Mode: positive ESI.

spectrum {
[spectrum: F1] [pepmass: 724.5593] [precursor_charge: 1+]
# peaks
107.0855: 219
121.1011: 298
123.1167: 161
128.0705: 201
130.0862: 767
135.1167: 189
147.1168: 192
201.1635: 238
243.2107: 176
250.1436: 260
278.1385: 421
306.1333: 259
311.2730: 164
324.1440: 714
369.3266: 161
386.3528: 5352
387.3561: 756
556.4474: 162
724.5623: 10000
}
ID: Low-mass fragments fit 130.0862 C6H12NO2+, 121.1011 C9H13+. RT 386 s.

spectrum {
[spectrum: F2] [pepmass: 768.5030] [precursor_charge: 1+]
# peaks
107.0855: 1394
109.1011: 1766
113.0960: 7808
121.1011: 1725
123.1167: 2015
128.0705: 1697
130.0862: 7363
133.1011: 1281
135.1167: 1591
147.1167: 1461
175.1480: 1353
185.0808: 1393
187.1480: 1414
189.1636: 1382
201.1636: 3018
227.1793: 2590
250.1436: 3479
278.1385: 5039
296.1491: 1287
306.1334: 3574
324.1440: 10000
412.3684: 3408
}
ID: Low-mass fragments fit 147.1167 C11H15+, 135.1167 C10H15+, 133.1011 C10H13+, 130.0862 C6H12NO2+, 128.0705 C6H10NO2+, 123.1167 C9H15+, 121.1011 C9H13+, 113.0960 C7H13O+, 109.1011 C8H13+, 107.0855 C8H11+. RT 387 s.

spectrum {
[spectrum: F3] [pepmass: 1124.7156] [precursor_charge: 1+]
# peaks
120.0811: 394
124.9690: 345
386.3529: 434 C25H44N3+
966.6747: 378
984.6883: 327
1002.6951: 344
1020.7090: 1027 C56H98N3O13+
1026.6967: 671 C58H96N3O12+ loss of CH6O5
1044.7085: 1366 C58H98N3O13+ loss of CH4O4
1061.7051: 660
1062.7172: 3389 C58H100N3O14+ loss of CH2O3
1063.7224: 971
1070.6868: 746 C59H96N3O14+ loss of 3 H2O
1079.7177: 1908
1080.7280: 10000 C58H102N3O15+ loss of CO2
1081.7316: 2781
1088.6984: 1252 C59H98N3O15+ loss of 2 H2O
1089.7014: 326
1105.6981: 478
1106.7067: 2551 C59H100N3O16+ loss of H2O
1107.7108: 898
1124.7167: 8901 C59H102N3O17+ (precursor)
}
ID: Ion C59H102N3O17+, likely [M+H]+ of C59H101N3O17; structure open. Estimated probability 0.78. RT 348 s.

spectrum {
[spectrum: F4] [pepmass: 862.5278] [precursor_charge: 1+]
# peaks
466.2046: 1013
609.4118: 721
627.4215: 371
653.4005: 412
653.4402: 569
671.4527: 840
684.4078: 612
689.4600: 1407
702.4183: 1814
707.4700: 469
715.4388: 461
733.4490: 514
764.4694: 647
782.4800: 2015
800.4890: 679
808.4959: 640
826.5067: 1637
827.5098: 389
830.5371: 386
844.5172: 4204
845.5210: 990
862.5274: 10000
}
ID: Mass differences fit H2O to 844.5172, 2 H2O to 826.5067, 3 H2O to 808.4959. RT 361 s.

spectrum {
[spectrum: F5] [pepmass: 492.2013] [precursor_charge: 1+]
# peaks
107.0855: 968 C8H11+
109.0284: 569 C6H5O2+
121.1011: 1272 C9H13+
125.0960: 2915 C8H13O+
127.0389: 1255 C6H7O3+
215.0337: 2365 C12H7O4+
225.0545: 6230 C14H9O3+
230.0447: 10000 C12H8NO4+
231.0481: 648
232.0603: 2487 C12H10NO4+
242.0810: 6802 C14H12NO3+
258.0759: 7393 C14H12NO4+
298.1073: 1013 C17H16NO4+
302.0935: 1753 C20H14O3+•
303.1377: 1725 C21H19O2+
313.1221: 1208 C22H17O2+
330.1486: 995 C22H20NO2+
331.1327: 5981 C22H19O3+
332.1360: 708
348.1593: 6938 C22H22NO3+
349.1624: 847
366.1697: 884 C22H24NO4+
}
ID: Tentative composition C28H30NO7+. Estimated probability 0.60. RT 374 s.

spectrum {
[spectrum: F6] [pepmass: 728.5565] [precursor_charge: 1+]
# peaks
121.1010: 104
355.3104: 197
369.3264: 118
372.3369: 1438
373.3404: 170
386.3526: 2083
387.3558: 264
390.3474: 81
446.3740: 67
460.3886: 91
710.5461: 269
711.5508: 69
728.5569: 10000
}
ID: Mass differences fit H2O to 710.5461. Low-mass fragments fit 121.1010 C9H13+. RT 365 s.

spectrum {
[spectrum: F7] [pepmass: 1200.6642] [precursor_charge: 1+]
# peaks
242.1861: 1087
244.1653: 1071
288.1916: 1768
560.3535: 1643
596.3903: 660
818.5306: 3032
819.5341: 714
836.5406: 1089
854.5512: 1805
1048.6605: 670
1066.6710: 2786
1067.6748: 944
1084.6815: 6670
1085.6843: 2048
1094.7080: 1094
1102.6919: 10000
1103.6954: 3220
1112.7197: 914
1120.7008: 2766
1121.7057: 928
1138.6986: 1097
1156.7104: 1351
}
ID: Mass differences fit HPO3 to 1120.7008. RT 358 s.

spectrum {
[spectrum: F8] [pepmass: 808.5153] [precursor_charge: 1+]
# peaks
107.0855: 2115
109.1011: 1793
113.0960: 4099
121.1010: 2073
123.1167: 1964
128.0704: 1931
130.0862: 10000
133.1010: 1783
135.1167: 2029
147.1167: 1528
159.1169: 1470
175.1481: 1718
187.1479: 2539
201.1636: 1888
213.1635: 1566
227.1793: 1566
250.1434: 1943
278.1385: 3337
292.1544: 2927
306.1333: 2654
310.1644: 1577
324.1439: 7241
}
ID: Low-mass fragments fit 159.1169 C12H15+, 147.1167 C11H15+, 135.1167 C10H15+, 133.1010 C10H13+, 130.0862 C6H12NO2+, 128.0704 C6H10NO2+, 123.1167 C9H15+, 121.1010 C9H13+, 113.0960 C7H13O+, 109.1011 C8H13+, 107.0855 C8H11+. RT 366 s.

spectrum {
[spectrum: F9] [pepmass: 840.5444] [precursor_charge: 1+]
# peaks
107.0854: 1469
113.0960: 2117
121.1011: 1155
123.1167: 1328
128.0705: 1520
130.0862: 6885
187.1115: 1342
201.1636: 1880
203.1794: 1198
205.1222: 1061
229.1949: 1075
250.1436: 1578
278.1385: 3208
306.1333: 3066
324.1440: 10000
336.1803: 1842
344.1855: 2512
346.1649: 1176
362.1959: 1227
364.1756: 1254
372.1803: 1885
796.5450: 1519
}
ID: Low-mass fragments fit 130.0862 C6H12NO2+, 128.0705 C6H10NO2+, 123.1167 C9H15+, 121.1011 C9H13+, 113.0960 C7H13O+, 107.0854 C8H11+. RT 361 s.

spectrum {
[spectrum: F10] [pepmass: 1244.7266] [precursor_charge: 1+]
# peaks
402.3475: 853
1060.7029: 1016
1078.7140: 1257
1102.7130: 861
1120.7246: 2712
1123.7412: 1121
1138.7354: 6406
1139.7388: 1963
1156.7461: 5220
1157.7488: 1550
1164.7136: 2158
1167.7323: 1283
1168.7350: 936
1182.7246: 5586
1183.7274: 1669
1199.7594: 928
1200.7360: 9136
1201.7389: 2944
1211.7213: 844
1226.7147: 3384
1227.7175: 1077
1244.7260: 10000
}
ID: Mass differences fit H2O to 1226.7147, CO2 to 1200.7360. RT 360 s.

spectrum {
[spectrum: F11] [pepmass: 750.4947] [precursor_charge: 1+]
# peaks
107.0855: 1707 C8H11+
109.1012: 1957 C8H13+
113.0961: 9824 C7H13O+
121.1011: 2081 C9H13+
123.1167: 2734 C9H15+
128.0706: 2434 C6H10NO2+
130.0863: 8838 C6H12NO2+
135.1167: 1941 C10H15+
147.1168: 1628 C11H15+
175.1481: 1619 C13H19+
185.0808: 1572 C9H13O4+
187.1480: 1721 C14H19+
201.1637: 3530 C15H21+
227.1796: 2378 C17H23+
229.1951: 1541 C17H25+
250.1439: 3428 C14H20NO3+
278.1386: 7178 C15H20NO4+
296.1491: 1664 C15H22NO5+
306.1335: 4290 C16H20NO5+
324.1441: 10000 C16H22NO6+
337.2887: 1605 C25H37+
412.3679: 1742
}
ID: Tentative composition C45H68NO8+. Estimated probability 0.65. RT 393 s.

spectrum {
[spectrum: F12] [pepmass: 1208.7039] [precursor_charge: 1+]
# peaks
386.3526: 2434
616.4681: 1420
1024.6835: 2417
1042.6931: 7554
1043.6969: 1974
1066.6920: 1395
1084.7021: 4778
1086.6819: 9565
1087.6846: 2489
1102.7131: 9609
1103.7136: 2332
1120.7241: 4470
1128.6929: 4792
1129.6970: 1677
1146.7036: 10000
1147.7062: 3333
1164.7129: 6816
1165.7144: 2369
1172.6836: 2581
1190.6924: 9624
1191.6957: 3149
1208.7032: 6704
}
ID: Mass differences fit H2O to 1190.6924, 2 H2O to 1172.6836, CO2 to 1164.7129. RT 364 s.

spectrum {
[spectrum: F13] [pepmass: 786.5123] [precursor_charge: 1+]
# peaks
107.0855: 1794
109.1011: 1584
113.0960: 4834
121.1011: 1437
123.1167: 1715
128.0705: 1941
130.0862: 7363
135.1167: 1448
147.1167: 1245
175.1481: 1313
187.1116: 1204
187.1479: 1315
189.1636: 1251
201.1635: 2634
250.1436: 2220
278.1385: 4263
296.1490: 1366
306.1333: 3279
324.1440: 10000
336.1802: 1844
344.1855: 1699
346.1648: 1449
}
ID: Low-mass fragments fit 147.1167 C11H15+, 135.1167 C10H15+, 130.0862 C6H12NO2+, 128.0705 C6H10NO2+, 123.1167 C9H15+, 121.1011 C9H13+, 113.0960 C7H13O+, 109.1011 C8H13+, 107.0855 C8H11+. RT 381 s.

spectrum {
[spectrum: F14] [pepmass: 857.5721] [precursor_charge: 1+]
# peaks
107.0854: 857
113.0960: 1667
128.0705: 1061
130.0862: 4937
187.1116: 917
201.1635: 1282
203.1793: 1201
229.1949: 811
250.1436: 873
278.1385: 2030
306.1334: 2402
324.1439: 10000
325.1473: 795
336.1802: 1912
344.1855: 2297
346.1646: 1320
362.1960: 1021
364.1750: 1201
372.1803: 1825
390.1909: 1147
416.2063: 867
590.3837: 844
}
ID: Low-mass fragments fit 130.0862 C6H12NO2+, 128.0705 C6H10NO2+, 113.0960 C7H13O+, 107.0854 C8H11+. RT 360 s.

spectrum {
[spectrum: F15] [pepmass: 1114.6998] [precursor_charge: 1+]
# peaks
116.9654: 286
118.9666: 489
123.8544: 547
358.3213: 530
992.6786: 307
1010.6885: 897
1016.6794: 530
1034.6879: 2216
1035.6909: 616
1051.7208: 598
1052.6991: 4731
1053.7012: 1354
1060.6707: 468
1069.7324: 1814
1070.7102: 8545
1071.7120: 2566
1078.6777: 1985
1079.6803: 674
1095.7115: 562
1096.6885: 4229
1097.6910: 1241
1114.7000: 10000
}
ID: Mass differences fit H2O to 1096.6885, 2 H2O to 1078.6777, CO2 to 1070.7102. RT 357 s.

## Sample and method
Source: Streptomyces sp.
Mass spectrometer: Q Exactive
Medium: ISP-2 agar
Material: culture extract
Extract: methanol
Time: 14 days
Method: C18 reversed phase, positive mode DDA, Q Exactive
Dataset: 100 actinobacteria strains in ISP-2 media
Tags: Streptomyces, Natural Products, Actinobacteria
